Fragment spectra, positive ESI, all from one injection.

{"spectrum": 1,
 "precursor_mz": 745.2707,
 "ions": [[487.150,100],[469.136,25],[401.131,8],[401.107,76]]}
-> Best ion formula, uncertain: C32H50KO17+. This ion alone may not settle the call. Retention 5.2 min.
Peak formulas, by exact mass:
- 487.150 C21H27O13+

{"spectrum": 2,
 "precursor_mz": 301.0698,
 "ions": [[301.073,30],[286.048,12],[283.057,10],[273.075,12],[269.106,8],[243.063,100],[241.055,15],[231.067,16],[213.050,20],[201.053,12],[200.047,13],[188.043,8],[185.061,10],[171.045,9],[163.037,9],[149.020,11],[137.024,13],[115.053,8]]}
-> Best ion formula, uncertain: C16H13O6+. Retention 5.2 min.
Peak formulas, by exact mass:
- 115.053 C9H7+
- 137.024 C7H5O3+
- 171.045 C11H7O2+
- 185.061 C12H9O2+
- 201.053 C12H9O3+
- 231.067 C13H11O4+ loss of C3H2O2
- 243.063 C14H11O4+ loss of C2H2O2
- 273.075 C15H13O5+ loss of CO
- 301.073 C16H13O6+ precursor

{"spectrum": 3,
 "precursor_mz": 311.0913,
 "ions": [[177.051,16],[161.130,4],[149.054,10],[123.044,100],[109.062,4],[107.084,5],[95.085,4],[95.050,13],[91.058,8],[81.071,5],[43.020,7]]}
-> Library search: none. Candidate ion formulas, none certain: C10H19N2O7S+, score 0.32. Retention 5.3 min.

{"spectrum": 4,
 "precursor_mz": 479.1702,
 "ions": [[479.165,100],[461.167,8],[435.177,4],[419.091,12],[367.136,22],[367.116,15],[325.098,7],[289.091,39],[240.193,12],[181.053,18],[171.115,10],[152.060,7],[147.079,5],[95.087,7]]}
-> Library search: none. No confident formula. Mass differences fit CO2 to 435.177. Low-mass fragments fit 95.087 C7H11+. Retention 5.3 min.

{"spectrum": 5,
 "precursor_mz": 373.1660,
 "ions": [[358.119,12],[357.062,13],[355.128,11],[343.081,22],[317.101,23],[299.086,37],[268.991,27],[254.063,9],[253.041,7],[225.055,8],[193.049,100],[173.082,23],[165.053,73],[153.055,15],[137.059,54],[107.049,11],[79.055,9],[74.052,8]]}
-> Ion C21H25O6+, likely [M+H]+ of C21H24O6; structure open. Retention 5.3 min.
Peak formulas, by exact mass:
- 79.055 C6H7+
- 107.049 C7H7O+
- 137.059 C8H9O2+
- 153.055 C8H9O3+
- 165.053 C9H9O3+
- 173.082 C8H13O4+
- 193.049 C10H9O4+
- 225.055 C14H9O3+
- 317.101 C17H17O6+ loss of C4H8

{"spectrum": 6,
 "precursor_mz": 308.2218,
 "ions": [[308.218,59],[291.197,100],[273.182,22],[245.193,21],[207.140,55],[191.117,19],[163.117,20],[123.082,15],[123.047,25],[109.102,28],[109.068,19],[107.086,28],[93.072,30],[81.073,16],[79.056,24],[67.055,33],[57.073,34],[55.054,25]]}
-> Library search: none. No confident formula. Mass differences fit NH3 to 291.197. Low-mass fragments fit 123.082 C8H11O+, 109.102 C8H13+, 107.086 C8H11+, 79.056 C6H7+, 67.055 C5H7+, 55.054 C4H7+. Retention 5.3 min.

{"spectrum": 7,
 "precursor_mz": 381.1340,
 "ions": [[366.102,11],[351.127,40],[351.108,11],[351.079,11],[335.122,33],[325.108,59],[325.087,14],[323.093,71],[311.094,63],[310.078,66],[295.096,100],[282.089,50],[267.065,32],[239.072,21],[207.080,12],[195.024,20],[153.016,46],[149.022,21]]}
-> Best ion formula, uncertain: C22H21O6+. Retention 5.4 min.
Ranked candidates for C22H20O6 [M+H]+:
- C=CCOC(=O)COc1ccc2c(=O)c(-c3ccccc3OC)c(C)oc2c1 (15%)
- C=CCOC(=O)COc1ccc2c(C)c(-c3ccc(OC)cc3)c(=O)oc2c1 (4%)
- C=CCOC(=O)COc1ccc2oc(=O)c(-c3ccc(OC)cc3)c(C)c2c1 (3%)
- something else (78%)
Peak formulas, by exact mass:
- 149.022 C8H5O3+
- 207.080 C15H11O+
- 239.072 C15H11O3+
- 267.065 C16H11O4+
- 295.096 C18H15O4+ loss of C4H6O2
- 311.094 C18H15O5+ loss of C4H6O
- 323.093 C19H15O5+ loss of C3H6O
- 325.108 C19H17O5+ loss of C3H4O

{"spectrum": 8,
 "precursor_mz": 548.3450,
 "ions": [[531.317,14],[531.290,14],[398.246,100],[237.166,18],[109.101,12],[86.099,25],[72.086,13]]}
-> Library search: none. Candidate ion formulas, none certain: C27H50NO10+, score 0.21. Mass differences fit NH3 to 531.317. Retention 5.4 min.

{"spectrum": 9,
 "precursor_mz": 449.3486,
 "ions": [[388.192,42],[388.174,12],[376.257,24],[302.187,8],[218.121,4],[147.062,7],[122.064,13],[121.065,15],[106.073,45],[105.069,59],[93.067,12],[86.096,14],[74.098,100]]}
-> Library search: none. Candidate ion formulas, none certain: C25H45N4O3+, score 0.14. Low-mass fragments fit 86.096 C5H12N+, 74.098 C4H12N+. Retention 5.4 min.

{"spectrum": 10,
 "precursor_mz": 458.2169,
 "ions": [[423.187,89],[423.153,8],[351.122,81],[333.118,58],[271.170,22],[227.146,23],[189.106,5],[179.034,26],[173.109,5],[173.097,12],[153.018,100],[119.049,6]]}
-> Best ion formula, uncertain: C25H32NO7+. Retention 5.7 min.
Peak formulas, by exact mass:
- 119.049 C8H7O+
- 153.018 C7H5O4+
- 173.097 C12H13O+
- 179.034 C9H7O4+
- 271.170 C18H23O2+

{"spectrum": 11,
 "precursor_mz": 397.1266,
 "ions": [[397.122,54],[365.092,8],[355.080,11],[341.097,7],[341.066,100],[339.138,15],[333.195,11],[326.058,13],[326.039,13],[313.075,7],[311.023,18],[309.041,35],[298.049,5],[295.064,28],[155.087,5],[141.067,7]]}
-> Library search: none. No confident formula. Mass differences fit C3H6 to 355.080, C4H8 to 341.066. Retention 5.7 min.

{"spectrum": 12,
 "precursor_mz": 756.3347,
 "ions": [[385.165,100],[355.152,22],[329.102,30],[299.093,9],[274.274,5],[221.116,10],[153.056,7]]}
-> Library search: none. Candidate ion formulas, none certain: C41H51NNaO11+, score 0.12. Retention 5.8 min.

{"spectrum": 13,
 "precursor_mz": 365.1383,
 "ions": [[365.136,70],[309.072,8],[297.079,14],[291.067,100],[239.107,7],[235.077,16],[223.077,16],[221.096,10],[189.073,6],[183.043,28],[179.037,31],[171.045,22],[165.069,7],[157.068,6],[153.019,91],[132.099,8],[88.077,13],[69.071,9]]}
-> Ion C22H21O5+, likely [M+H]+ of C22H20O5; structure open. Retention 5.9 min.
Ranked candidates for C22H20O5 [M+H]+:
- Abyssinoflavanone vi, CC(C)=CCc1cc(C2CC(=O)c3c(O)cc(O)cc3O2)cc2ccoc12 (48%)
- something else (52%)
Peak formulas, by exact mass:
- 69.071 C5H9+
- 153.019 C7H5O4+
- 165.069 C13H9+
- 171.045 C11H7O2+
- 183.043 C12H7O2+
- 221.096 C16H13O+
- 223.077 C15H11O2+
- 235.077 C16H11O2+
- 239.107 C16H15O2+
- 291.067 C18H11O4+ loss of C4H10O
- 297.079 C17H13O5+ loss of C5H8
- 365.136 C22H21O5+ precursor

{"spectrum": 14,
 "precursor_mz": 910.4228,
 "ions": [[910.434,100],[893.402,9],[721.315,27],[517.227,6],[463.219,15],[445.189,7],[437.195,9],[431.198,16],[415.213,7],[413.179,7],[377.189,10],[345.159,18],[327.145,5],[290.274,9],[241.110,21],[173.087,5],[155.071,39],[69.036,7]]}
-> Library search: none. No confident formula. Mass differences fit NH3 to 893.402. Retention 6.0 min.

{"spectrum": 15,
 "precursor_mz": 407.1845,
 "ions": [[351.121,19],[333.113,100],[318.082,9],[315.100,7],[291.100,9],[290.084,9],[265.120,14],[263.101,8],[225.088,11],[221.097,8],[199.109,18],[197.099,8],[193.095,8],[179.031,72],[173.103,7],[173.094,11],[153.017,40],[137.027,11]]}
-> Ion C25H27O5+, likely [M+H]+ of C25H26O5; structure open. This scan alone may not settle the call. Retention 6.0 min.
Ranked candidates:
- Mammeisin, CC(C)=CCc1c(O)c(C(=O)CC(C)C)c(O)c2c(-c3ccccc3)cc(=O)oc12 as [M+H]+ (18%)
- Mammea A/BA, CC(C)=CCc1c(O)c(C(=O)CC(C)C)c2oc(=O)cc(-c3ccccc3)c2c1O as [M+H]+ (5%)
- Mammea A/AB, (-)-, CCC(C)C(=O)c1c(O)c(CC=C(C)C)c2oc(=O)cc(-c3ccccc3)c2c1O as [M+H]+ (3%)
- abyssinoflavanone VII, C=C(C)C(O)Cc1cc(C2CC(=O)c3c(O)cc(O)cc3O2)cc(CC=C(C)C)c1O as [M+H-H2O]+ (3%)
- something else (71%)
Peak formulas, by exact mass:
- 153.017 C7H5O4+
- 221.097 C16H13O+
- 291.100 C19H15O3+
- 333.113 C21H17O4+ loss of C4H10O
- 351.121 C21H19O5+ loss of C4H8

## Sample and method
Source given for the study: unidentified soil organisms
MS platform: TripleTOF 5600
Sample: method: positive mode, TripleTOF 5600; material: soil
Title: Nitrogen deposition soil samples
